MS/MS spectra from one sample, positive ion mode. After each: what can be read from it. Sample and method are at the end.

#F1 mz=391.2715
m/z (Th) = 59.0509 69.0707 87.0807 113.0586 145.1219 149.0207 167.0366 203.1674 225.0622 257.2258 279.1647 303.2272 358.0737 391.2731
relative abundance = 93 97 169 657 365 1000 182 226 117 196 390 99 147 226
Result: Fragments with one fitting formula: 69.0707 C5H9+. No confident formula. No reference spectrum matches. Retention 19.8 min.

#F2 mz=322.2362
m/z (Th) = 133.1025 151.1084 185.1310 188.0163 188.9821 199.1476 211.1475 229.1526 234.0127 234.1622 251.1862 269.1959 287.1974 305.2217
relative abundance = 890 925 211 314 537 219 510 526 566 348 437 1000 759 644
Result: Best ion formula, uncertain: C19H32NO3+. Retention 19.8 min.

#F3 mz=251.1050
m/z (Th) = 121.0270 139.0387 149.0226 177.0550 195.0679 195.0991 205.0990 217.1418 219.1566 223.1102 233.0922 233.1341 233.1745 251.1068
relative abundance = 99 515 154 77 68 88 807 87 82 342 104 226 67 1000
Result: Neutral losses: CO to 223.1102, CH2O2 to 205.0990. Formula candidates: C10H20O5P+ 0.24. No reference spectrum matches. Retention 19.9 min.

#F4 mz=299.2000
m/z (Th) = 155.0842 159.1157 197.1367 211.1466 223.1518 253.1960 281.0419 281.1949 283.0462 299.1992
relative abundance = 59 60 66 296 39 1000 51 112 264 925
ion = - - - - - [C19H25+ (loss of CH2O2)] - - - [C20H27O2+ (precursor)]
Result: The ion is C20H27O2+. This scan alone may not settle the call. Confidence 0.98. Retention 19.9 min.

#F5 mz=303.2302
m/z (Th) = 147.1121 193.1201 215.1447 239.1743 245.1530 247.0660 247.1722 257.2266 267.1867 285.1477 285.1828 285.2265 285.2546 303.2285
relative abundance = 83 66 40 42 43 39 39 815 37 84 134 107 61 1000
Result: Neutral losses: CH2O2 to 257.2266. Formula candidates: C20H31O2+ 0.40. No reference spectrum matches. Retention 19.9 min.

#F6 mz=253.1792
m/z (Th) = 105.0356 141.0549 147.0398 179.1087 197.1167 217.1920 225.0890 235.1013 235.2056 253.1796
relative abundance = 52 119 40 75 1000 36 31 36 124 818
ion = - [C7H9O3+] - - [C11H17O3+ (loss of C4H8)] - - - - [C15H25O3+ (precursor)]
Result: Best ion formula, uncertain: C15H25O3+. This spectrum alone may not be enough to confirm it. Confidence 0.72. Retention 19.9 min.

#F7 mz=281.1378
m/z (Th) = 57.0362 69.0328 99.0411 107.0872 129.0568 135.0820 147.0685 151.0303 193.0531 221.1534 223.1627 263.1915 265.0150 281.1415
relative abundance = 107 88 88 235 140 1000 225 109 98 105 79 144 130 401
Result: The ion is C15H21O5+. This scan alone may not settle the call. Some main peaks are unassigned, so the spectrum may be mixed. Retention 19.9 min.

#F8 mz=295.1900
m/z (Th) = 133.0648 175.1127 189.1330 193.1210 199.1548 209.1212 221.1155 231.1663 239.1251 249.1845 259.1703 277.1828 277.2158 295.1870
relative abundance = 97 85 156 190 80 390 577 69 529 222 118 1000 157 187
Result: Best ion formula, uncertain: C17H27O4+. This scan alone may not settle the call. Retention 19.9 min.

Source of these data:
MS platform: TripleTOF 5600
Preparation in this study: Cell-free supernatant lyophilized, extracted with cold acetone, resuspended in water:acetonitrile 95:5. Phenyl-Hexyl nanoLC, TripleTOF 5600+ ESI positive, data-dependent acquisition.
Sample: run type: pooled QC; method: TripleTOF 5600+ positive, Phenyl-Hexyl nanoLC
Study: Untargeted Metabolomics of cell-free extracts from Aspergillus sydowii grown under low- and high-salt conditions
Tags: untargeted metabolomics, exometabolome, aspergillus
